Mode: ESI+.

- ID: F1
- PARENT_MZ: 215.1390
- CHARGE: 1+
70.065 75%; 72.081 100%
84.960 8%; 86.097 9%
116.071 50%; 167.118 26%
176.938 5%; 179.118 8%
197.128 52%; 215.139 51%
Tentatively Valylproline, CC(C)C(N)C(=O)N1CCCC1C(=O)O or a related isomer (C10H18N2O3, [M+H]+). Class: Carboxylic acids and derivatives. Estimated probability 0.56. Eluted at 0.4 min.
Fragment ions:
215.139: C10H19N2O3+ precursor
197.128: C10H17N2O2+ (loss of H2O)
179.118: C10H15N2O+ (loss of 2 H2O)
167.118: C9H15N2O+ (loss of CH4O2)
116.071: C5H10NO2+ (loss of C5H9NO)
86.097: C5H12N+
72.081: C4H10N+
70.065: C4H8N+
Ranked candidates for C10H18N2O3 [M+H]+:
Valylproline, CC(C)C(N)C(=O)N1CCCC1C(=O)O (10%)
something else (90%)

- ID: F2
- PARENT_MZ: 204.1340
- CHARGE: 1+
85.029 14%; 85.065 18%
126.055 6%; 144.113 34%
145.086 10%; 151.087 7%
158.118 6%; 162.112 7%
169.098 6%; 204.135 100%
Tentative composition C8H18N3O3+. Estimated probability 0.80. Eluted at 0.4 min.
Fragment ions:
204.135: C8H18N3O3+ precursor
169.098: C8H13N2O2+ (loss of H2O + NH3)
162.112: C7H16NO3+ (loss of CH2N2)
151.087: C8H11N2O+ (loss of 2 H2O + NH3)
145.086: C7H13O3+ (loss of CH5N3)
144.113: C6H14N3O+ (loss of C2H4O2)
126.055: C6H8NO2+ (loss of C2H10N2O)
85.065: C5H9O+
85.029: C4H5O2+

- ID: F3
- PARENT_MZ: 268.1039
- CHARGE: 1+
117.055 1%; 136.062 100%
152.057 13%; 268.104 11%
Likely Adenosine, Nc1ncnc2c1ncn2C1OC(CO)C(O)C1O or a close isomer (C10H13N5O4, [M+H]+). Estimated probability 0.83. Eluted at 0.4 min.
Fragment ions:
268.104: C10H14N5O4+ precursor
152.057: C5H6N5O+
136.062: C5H6N5+
Ranked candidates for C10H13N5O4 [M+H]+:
Adenosine, Nc1ncnc2c1ncn2C1OC(CO)C(O)C1O (41%)
something else (59%)

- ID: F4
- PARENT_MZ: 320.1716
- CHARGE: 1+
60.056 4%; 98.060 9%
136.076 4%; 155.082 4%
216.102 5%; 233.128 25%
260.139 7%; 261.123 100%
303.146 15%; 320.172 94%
Tentatively N=C(N)NCCCC1NC(=O)C(Cc2ccc(O)cc2)NC1=O or a related isomer (C15H21N5O3, [M+H]+). Estimated probability 0.66. Eluted at 0.4 min.
Fragment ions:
320.172: C15H22N5O3+ precursor
303.146: C15H19N4O3+ (loss of NH3)
261.123: C14H17N2O3+ (loss of CH5N3)
260.139: C14H18N3O2+ (loss of CH4N2O)
233.128: C13H17N2O2+ (loss of C2H5N3O)
216.102: C13H14NO2+
136.076: C8H10NO+
98.060: C5H8NO+
Ranked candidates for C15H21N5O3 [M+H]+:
N=C(N)NCCCC1NC(=O)C(Cc2ccc(O)cc2)NC1=O (66%)
something else (34%)

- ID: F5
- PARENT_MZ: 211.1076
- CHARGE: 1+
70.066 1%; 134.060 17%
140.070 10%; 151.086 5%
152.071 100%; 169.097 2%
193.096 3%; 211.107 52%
[M+H]+ of C10H14N2O3; best candidate, uncertain: CC(=O)NCc1c(CO)cnc(C)c1O. Class: Pyridines and derivatives. Estimated probability 0.64. Eluted at 0.5 min.
Fragment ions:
211.107: C10H15N2O3+ precursor
152.071: C8H10NO2+ (loss of C2H5NO)
151.086: C8H11N2O+ (loss of C2H4O2)
140.070: C7H10NO2+ (loss of C3H5NO)
134.060: C8H8NO+ (loss of C2H7NO2)
Ranked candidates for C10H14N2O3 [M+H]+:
CC(=O)NCc1c(CO)cnc(C)c1O (64%)
CC(=O)NCc1c(C)cc(C)n(O)c1=O (4%)
CC(=O)OCc1cnc(C)c(O)c1CN (4%)
something else (28%)

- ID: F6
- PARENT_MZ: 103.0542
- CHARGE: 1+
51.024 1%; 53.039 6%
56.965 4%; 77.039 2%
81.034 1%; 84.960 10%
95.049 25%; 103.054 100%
The ion is C8H7+. This ion alone may not settle the call. Eluted at 0.5 min.

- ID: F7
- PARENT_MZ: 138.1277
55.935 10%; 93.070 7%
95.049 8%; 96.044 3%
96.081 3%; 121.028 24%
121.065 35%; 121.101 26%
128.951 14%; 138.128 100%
The ion is C9H16N+. Eluted at 0.5 min.

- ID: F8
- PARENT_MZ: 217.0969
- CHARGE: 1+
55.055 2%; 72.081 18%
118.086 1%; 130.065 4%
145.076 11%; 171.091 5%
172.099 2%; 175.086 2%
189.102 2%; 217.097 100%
Tentative composition C12H13N2O2+. Estimated probability 0.56. Eluted at 0.6 min.
Fragment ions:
217.097: C12H13N2O2+ precursor
189.102: C11H13N2O+ (loss of CO)
175.086: C10H11N2O+ (loss of C2H2O)
172.099: C11H12N2+•
171.091: C11H11N2+ (loss of CH2O2)
145.076: C9H9N2+ (loss of C3H4O2)
130.065: C9H8N+ (loss of C3H5NO2)
55.055: C4H7+

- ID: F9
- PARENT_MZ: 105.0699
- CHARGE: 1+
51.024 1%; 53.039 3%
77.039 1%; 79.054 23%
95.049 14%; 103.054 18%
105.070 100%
The ion is C8H9+. Eluted at 0.6 min.

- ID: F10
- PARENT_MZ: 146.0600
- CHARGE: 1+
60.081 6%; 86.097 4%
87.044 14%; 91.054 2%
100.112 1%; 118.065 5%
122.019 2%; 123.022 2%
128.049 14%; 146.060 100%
The ion is C9H8NO+. Eluted at 0.6 min.

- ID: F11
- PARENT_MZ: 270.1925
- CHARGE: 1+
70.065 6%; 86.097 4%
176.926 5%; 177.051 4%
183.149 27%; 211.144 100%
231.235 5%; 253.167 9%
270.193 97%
Tentatively cyclo(L-Leu-Arg), CC(C)CC1NC(=O)C(CCCNC(=N)N)NC1=O or a related isomer (C12H23N5O2, [M+H]+). Estimated probability 0.51. Eluted at 0.6 min.
Fragment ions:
270.193: C12H24N5O2+ precursor
253.167: C12H21N4O2+ (loss of NH3)
211.144: C11H19N2O2+ (loss of CH5N3)
183.149: C10H19N2O+ (loss of C2H5N3O)
86.097: C5H12N+
70.065: C4H8N+
Ranked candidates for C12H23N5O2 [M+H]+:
cyclo(L-Leu-Arg), CC(C)CC1NC(=O)C(CCCNC(=N)N)NC1=O (25%)
CCC(C)C1NC(=O)C(CCCNC(=N)N)NC1=O (in silico) (7%)
something else (68%)

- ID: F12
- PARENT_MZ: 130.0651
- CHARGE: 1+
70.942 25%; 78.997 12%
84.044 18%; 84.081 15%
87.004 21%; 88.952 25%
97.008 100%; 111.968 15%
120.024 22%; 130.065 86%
The ion is C9H8N+. This scan alone may not settle the call. Some main peaks are unassigned, so the spectrum may be mixed. Eluted at 0.8 min.

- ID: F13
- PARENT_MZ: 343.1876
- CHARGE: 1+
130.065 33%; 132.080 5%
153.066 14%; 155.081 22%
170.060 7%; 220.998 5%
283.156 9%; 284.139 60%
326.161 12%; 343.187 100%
Tentatively NC(N)=NCCCC1NC(=O)C(Cc2c[nH]c3ccccc23)NC1=O or a related isomer (C17H22N6O2, [M+H]+). Class: Indoles and derivatives. Estimated probability 0.56. Eluted at 0.8 min.
Fragment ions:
343.187: C17H23N6O2+ precursor
326.161: C17H20N5O2+ (loss of NH3)
284.139: C16H18N3O2+ (loss of CH5N3)
283.156: C16H19N4O+ (loss of CH4N2O)
170.060: C11H8NO+
155.081: C7H11N2O2+
153.066: C7H9N2O2+
132.080: C9H10N+
130.065: C9H8N+
Ranked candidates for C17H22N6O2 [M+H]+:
NC(N)=NCCCC1NC(=O)C(Cc2c[nH]c3ccccc23)NC1=O (56%)
something else (44%)

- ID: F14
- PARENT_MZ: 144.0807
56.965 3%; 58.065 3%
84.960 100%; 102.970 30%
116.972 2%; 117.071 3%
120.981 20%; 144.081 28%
Tentative composition C10H10N+. Possibly formed in the source. Some main peaks are unassigned, so the spectrum may be mixed. Eluted at 0.9 min.

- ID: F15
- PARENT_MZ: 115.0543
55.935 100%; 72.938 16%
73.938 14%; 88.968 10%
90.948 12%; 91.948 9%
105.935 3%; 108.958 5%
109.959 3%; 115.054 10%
Reads as inorganic or metal-containing ion. Estimated probability 0.80. Eluted at 1.3 min.

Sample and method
Source given for the study: environmental samples
Acquired on: Q Exactive
Preparation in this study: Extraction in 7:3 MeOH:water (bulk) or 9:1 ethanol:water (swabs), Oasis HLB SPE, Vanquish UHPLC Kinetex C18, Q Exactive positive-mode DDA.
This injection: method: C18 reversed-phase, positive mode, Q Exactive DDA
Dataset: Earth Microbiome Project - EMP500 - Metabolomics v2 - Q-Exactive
